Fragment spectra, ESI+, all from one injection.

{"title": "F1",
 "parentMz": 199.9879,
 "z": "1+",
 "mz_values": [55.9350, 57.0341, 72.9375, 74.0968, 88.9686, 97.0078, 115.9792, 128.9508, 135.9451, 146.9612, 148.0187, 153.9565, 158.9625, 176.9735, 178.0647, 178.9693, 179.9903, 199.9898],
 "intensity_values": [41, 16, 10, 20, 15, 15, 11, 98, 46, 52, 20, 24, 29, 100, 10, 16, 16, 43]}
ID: Likely inorganic or metal-containing ion. Elutes at 6.8 min.

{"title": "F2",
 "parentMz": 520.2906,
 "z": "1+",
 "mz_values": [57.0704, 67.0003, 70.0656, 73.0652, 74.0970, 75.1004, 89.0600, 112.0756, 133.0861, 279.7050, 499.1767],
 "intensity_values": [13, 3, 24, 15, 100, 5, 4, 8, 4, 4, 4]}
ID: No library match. Ranked ion formulas (unconfirmed): C28H42NO8+ (score 0.60, explains 79%). Low-mass fragments fit 74.0970 C4H12N+, 73.0652 C4H9O+, 70.0656 C4H8N+. Elutes at 6.8 min.

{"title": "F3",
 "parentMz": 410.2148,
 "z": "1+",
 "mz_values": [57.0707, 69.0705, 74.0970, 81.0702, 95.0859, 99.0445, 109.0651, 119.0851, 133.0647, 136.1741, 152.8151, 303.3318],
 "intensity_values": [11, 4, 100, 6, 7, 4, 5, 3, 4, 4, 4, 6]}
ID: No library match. Ranked ion formulas (unconfirmed): C19H33NNaO7+ (score 0.36, explains 67%); C25H32NO2S+ (score 0.18, explains 67%). Low-mass fragments fit 95.0859 C7H11+, 81.0702 C6H9+, 74.0970 C4H12N+. Elutes at 6.8 min.

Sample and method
Source given for the study: environmental samples
Acquired on: Q Exactive HF
Preparation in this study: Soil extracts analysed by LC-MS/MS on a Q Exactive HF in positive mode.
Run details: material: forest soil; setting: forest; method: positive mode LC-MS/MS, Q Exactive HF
Study: Tuebingen Forest Soil Meta-Metabolome
